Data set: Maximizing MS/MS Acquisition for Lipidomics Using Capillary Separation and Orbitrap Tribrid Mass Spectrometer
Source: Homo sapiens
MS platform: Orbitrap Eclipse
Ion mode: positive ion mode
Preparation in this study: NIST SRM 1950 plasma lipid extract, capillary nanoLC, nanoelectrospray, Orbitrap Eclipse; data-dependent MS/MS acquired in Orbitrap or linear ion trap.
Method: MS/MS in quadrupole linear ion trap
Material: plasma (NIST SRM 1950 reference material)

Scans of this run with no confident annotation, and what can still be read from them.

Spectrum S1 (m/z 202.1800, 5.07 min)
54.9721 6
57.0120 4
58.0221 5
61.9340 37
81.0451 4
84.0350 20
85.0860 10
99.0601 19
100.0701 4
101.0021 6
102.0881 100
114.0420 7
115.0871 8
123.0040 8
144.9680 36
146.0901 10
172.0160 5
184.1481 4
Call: Tentative composition C11H24NO2+.

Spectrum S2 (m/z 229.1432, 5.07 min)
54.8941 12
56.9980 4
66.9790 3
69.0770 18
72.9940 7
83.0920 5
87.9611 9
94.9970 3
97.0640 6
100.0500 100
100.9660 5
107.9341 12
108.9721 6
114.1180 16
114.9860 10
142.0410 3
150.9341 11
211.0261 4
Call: Tentative composition C12H21O4+. This ion alone may not settle the call. Much of the strong signal is not assigned to this ion.

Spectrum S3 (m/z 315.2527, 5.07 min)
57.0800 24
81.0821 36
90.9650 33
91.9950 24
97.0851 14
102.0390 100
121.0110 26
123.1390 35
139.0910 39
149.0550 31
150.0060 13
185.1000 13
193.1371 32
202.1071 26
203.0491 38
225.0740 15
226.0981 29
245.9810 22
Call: Tentative composition C18H35O4+. A better scan would help confirm this. Much of the strong signal is not assigned to this ion.

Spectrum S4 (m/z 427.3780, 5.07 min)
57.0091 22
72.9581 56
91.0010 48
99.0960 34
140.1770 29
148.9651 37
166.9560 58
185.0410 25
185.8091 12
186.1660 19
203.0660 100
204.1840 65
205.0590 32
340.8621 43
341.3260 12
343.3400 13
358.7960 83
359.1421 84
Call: Ion formula C26H51O4+; adduct and structure open. A better scan would help confirm this. Much of the strong signal is not assigned to this ion.

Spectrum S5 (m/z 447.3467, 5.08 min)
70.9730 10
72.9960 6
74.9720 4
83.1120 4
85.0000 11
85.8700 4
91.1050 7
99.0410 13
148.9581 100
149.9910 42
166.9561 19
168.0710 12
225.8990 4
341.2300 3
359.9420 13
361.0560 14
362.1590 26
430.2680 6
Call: Tentative composition C28H47O4+. Much of the strong signal is not assigned to this ion.

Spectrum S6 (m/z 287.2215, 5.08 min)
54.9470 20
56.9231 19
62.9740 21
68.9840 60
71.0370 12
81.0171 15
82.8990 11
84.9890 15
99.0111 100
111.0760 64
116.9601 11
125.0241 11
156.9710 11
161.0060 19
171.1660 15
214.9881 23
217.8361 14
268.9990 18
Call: Tentative composition C16H31O4+. Much of the strong signal is not assigned to this ion.

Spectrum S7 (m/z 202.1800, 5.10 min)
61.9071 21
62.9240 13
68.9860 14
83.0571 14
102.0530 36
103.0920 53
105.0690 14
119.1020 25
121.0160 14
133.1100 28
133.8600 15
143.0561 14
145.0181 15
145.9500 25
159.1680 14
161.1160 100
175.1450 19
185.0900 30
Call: Tentative composition C11H24NO2+. Much of the strong signal is not assigned to this ion.

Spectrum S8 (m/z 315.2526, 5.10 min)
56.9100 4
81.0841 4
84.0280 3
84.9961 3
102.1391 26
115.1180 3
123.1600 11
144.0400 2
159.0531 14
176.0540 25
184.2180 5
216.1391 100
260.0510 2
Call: Tentative composition C18H35O4+. A better scan would help confirm this. Much of the strong signal is not assigned to this ion.

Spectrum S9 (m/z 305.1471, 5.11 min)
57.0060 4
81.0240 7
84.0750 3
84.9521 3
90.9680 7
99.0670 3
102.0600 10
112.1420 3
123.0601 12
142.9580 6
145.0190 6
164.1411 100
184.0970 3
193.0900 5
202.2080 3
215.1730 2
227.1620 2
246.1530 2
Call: Ion formula C14H22N2NaO4+; adduct and structure open. A better scan would help confirm this. Estimated probability 0.92.
Fragment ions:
164.1411: C9H19NNa+ (C5H3NO4 lost)

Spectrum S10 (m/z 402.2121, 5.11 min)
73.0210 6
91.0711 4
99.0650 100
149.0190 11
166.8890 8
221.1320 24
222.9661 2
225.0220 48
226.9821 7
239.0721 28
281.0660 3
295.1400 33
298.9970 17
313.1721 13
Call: Reads as siloxane background ion. A better scan would help confirm this. Estimated probability 0.93.

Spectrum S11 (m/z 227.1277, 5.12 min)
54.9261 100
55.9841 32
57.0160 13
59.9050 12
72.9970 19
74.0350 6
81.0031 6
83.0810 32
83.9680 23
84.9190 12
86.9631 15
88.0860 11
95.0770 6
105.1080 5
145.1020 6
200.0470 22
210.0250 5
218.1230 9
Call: Ion formula C12H19O4+; adduct and structure open. A better scan would help confirm this. Much of the strong signal is not assigned to this ion.

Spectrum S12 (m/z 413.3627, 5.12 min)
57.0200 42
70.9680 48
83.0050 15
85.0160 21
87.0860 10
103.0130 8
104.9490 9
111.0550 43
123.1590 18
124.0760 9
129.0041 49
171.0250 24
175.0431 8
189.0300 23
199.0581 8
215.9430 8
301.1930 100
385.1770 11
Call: No annotation.

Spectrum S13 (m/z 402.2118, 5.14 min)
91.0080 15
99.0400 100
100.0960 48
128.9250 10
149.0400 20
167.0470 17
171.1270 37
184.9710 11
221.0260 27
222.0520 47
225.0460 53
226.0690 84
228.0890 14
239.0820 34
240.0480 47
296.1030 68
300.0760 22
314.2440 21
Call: Reads as siloxane background ion. A better scan would help confirm this. Estimated probability 0.93.

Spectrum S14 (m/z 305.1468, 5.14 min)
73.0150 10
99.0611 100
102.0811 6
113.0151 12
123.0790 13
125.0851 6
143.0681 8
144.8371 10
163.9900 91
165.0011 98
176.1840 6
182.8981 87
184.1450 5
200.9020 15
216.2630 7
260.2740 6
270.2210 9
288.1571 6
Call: Ion formula C14H22N2NaO4+; adduct and structure open. A better scan would help confirm this. Much of the strong signal is not assigned to this ion.

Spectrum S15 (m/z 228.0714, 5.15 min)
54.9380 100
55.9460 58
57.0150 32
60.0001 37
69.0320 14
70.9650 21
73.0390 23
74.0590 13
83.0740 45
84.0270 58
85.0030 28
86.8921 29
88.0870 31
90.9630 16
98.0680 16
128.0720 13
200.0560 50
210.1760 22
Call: Unassigned.

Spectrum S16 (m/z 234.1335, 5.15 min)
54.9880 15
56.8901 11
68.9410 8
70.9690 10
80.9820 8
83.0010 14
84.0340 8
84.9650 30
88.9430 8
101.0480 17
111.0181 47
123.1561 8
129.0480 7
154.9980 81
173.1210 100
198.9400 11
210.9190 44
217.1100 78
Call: Tentative composition C10H20NO5+. Much of the strong signal is not assigned to this ion.

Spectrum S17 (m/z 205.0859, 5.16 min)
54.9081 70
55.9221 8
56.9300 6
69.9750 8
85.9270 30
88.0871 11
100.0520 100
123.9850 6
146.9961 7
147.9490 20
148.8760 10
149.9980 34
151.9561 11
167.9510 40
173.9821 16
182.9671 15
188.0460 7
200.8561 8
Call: Tentative composition C12H13O3+. Much of the strong signal is not assigned to this ion.

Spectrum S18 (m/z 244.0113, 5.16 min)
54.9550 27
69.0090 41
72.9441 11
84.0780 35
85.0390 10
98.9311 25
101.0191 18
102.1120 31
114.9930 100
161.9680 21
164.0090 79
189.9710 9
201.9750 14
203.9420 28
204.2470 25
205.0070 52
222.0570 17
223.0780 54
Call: Unknown.

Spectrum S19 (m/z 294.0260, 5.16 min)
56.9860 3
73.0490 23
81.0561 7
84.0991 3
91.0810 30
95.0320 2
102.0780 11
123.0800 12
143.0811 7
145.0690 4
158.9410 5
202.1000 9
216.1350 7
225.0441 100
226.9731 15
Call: No annotation.

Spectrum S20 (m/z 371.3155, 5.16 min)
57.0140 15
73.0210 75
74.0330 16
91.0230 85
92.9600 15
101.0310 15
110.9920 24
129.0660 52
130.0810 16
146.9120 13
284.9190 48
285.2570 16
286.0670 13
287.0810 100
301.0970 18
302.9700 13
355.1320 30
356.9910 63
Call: Tentative composition C22H43O4+. Much of the strong signal is not assigned to this ion.

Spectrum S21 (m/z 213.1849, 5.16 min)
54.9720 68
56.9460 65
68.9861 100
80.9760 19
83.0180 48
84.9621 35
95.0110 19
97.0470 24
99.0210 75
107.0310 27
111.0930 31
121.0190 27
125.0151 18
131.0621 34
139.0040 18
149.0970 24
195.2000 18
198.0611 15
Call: Tentative composition C13H25O2+. Much of the strong signal is not assigned to this ion.

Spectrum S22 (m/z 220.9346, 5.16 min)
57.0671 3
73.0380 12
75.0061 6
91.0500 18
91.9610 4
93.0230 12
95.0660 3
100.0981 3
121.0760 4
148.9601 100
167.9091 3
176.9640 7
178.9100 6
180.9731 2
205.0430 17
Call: Reads as siloxane background ion. A better scan would help confirm this. Estimated probability 0.93.

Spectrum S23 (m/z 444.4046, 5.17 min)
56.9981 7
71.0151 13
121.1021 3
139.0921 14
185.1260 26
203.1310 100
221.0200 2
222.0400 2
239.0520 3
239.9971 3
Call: Tentative composition C26H54NO4+.

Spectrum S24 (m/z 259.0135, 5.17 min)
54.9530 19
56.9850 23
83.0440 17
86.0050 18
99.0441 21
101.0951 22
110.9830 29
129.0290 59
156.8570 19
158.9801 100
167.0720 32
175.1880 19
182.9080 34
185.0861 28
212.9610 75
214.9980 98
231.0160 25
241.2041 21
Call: No annotation.

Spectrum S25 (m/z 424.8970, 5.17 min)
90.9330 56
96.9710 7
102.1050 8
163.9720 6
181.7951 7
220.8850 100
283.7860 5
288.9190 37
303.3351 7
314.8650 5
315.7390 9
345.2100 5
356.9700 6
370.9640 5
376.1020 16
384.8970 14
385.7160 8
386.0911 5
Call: Reads as inorganic or metal-containing ion. Estimated probability 0.65.
